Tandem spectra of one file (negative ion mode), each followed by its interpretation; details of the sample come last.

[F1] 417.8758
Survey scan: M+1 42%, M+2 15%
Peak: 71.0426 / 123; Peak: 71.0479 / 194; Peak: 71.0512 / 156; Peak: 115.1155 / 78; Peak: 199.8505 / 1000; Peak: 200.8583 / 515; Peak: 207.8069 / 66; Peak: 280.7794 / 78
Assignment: Reads as inorganic or metal-containing ion. This scan alone may not settle the call. (p = 0.78). Observed at 17.2 min. CE 21.5.

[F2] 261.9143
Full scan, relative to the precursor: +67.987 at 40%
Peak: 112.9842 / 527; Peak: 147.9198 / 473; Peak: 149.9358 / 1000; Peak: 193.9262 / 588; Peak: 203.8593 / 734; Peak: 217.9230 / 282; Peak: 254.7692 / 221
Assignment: Reads as inorganic or metal-containing ion. (p = 0.80). Observed at 17.3 min. CE 21.5.

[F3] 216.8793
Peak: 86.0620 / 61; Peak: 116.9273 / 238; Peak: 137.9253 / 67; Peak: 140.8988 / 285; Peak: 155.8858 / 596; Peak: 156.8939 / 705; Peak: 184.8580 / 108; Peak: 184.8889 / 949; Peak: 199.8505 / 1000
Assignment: Reads as inorganic or metal-containing ion. (p = 0.80) The spectrum may be mixed. Observed at 17.3 min. CE 21.5.

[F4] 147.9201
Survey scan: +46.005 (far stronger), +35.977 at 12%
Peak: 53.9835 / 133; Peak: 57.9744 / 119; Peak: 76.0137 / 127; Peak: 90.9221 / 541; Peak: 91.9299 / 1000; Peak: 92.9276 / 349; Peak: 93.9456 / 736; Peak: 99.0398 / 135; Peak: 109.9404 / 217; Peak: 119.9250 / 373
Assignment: Reads as inorganic or metal-containing ion. (p = 0.80). Observed at 17.2 min. CE 21.5.

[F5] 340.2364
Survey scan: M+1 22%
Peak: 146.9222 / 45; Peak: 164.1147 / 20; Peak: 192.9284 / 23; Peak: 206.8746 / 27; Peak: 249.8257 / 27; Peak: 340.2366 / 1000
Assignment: Composition C23H31O2-; not identified further. The selected precursor is its M+1 isotope peak. Observed at 17.3 min. CE 21.5.

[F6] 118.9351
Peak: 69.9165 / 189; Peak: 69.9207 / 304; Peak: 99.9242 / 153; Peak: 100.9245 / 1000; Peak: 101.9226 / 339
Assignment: Reads as inorganic or metal-containing ion. (p = 0.80) The spectrum may be mixed. Observed at 17.3 min. CE 21.5.

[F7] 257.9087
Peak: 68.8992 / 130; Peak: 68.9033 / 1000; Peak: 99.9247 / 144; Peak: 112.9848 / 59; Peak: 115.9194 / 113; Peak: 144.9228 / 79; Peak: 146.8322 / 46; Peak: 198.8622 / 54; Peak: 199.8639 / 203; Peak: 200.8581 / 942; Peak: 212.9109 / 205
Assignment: Reads as inorganic or metal-containing ion. (p = 0.80). Observed at 17.3 min. CE 21.5.

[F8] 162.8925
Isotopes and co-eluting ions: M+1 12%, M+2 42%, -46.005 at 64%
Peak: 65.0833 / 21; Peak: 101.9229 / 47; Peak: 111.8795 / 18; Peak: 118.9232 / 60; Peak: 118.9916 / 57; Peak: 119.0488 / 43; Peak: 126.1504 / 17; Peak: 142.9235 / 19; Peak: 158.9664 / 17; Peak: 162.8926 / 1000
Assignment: Reads as inorganic or metal-containing ion. This scan alone may not settle the call. (p = 0.78). Observed at 17.3 min. CE 21.5.

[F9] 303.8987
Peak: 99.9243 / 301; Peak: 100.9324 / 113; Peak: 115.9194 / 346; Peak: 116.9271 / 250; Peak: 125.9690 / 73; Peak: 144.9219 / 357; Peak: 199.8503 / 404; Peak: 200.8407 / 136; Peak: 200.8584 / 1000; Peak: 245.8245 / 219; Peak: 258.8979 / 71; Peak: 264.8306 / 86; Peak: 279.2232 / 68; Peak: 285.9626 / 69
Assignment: Reads as inorganic or metal-containing ion. (p = 0.80). Observed at 17.2 min. CE 21.5.

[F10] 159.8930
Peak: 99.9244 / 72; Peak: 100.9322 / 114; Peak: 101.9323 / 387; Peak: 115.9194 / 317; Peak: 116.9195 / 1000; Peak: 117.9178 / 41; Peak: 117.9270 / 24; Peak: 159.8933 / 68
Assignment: Reads as inorganic or metal-containing ion. (p = 0.80) The spectrum may be mixed. Observed at 17.3 min. CE 21.5.

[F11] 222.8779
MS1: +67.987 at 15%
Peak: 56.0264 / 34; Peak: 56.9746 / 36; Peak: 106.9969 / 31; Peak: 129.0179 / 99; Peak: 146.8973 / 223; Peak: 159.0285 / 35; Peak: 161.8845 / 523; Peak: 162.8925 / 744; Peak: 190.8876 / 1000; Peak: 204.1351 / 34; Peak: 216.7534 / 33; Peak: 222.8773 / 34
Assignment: Reads as inorganic or metal-containing ion. (p = 0.80). Observed at 17.3 min. CE 21.5.

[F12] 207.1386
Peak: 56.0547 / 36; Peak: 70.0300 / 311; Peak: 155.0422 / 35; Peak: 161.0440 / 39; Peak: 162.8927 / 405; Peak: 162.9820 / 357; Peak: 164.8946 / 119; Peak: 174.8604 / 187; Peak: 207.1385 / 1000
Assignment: Reads as inorganic or metal-containing ion. (p = 0.80) The spectrum may be mixed. Observed at 17.2 min. CE 21.5.

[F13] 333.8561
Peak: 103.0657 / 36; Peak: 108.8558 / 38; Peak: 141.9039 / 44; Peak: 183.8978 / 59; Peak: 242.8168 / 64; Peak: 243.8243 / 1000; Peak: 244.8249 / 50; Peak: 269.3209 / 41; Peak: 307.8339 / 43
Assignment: Reads as inorganic or metal-containing ion. This scan alone may not settle the call. (p = 0.78). Observed at 17.2 min. CE 21.5.

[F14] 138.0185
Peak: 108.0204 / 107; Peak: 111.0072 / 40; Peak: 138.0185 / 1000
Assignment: Reads as inorganic or metal-containing ion. This scan alone may not settle the call. (p = 0.78). Observed at 17.2 min. CE 21.5.

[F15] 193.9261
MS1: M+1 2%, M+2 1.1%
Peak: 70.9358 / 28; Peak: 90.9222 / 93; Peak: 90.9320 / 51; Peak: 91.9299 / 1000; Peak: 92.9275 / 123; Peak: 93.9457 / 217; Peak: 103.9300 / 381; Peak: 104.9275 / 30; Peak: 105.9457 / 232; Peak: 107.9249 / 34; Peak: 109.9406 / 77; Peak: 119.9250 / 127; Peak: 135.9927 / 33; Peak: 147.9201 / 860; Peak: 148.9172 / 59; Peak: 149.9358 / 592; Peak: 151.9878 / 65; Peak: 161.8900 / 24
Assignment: Reads as inorganic or metal-containing ion. (p = 0.80). Observed at 17.2 min. CE 21.5.

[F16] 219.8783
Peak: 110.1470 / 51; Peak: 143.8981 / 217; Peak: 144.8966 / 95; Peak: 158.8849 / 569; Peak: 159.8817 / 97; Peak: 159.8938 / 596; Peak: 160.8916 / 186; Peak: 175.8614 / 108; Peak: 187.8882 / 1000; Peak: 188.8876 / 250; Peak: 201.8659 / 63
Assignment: Reads as inorganic or metal-containing ion. (p = 0.80). Observed at 17.3 min. CE 21.5.

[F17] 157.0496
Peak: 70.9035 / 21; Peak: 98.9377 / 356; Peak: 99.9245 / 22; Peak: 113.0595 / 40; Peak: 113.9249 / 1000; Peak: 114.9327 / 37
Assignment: Reads as inorganic or metal-containing ion. (p = 0.80) The spectrum may be mixed. Observed at 17.2 min. CE 21.5.

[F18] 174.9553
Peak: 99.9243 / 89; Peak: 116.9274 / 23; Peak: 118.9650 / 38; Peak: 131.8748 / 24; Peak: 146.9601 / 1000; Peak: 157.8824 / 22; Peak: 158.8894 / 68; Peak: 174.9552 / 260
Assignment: Reads as inorganic or metal-containing ion. This scan alone may not settle the call. (p = 0.78). Observed at 17.3 min. CE 21.5.

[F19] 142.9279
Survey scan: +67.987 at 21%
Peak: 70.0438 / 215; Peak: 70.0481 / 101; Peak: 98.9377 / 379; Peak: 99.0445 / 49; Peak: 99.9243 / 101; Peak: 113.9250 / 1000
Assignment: Reads as inorganic or metal-containing ion. (p = 0.80). Observed at 17.3 min. CE 21.5.

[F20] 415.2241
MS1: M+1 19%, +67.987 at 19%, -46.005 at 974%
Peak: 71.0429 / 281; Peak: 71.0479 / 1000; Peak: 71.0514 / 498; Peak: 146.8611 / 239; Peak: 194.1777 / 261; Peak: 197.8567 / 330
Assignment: Ion formula probably C23H31N2O5-. This scan alone may not settle the call. Much of the strong signal is not assigned to this ion. Observed at 17.2 min. CE 21.5.

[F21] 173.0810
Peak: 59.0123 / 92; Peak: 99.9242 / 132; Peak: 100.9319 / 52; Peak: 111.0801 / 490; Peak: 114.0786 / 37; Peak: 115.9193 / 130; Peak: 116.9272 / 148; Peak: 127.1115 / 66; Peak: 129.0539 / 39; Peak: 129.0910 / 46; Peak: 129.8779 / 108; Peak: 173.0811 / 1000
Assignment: Reads as inorganic or metal-containing ion. This scan alone may not settle the call. (p = 0.78). Observed at 17.3 min. CE 21.5.

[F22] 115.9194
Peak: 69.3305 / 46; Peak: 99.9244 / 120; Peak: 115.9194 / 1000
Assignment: Reads as inorganic or metal-containing ion. This scan alone may not settle the call. (p = 0.78). Observed at 17.3 min. CE 21.5.

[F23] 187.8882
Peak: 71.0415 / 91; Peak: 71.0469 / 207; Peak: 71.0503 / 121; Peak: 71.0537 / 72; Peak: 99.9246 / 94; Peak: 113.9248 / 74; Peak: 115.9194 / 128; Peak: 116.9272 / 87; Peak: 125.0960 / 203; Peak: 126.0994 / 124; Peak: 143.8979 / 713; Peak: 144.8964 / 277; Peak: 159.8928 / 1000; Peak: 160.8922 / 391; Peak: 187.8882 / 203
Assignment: Reads as inorganic or metal-containing ion. (p = 0.80). Observed at 17.3 min. CE 21.5.

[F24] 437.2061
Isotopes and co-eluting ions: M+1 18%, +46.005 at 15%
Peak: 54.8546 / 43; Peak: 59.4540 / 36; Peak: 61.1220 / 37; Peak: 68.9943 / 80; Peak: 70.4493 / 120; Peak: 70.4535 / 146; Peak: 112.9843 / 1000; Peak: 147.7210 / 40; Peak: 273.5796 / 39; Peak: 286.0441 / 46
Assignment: Ion formula probably C23H30N2NaO5-. This ion alone may not settle the call. Observed at 17.2 min. CE 21.5.

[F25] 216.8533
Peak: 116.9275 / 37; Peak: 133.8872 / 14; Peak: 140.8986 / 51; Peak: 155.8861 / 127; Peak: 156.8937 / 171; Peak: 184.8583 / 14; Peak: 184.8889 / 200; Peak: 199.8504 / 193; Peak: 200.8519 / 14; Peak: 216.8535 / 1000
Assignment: Reads as inorganic or metal-containing ion. (p = 0.80). Observed at 17.1 min. CE 21.5.

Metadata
Sample origin: Solanum lycopersicum
MS platform: Thermo Q Exactive Plus Orbitrap
Study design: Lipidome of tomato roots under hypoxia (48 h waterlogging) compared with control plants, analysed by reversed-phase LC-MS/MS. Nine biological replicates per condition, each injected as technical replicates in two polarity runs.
Method: C30 reversed phase, negative mode
Strain: Moneymaker
Treatment: control (no waterlogging)
Extract: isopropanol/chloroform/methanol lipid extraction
Material: roots
Project: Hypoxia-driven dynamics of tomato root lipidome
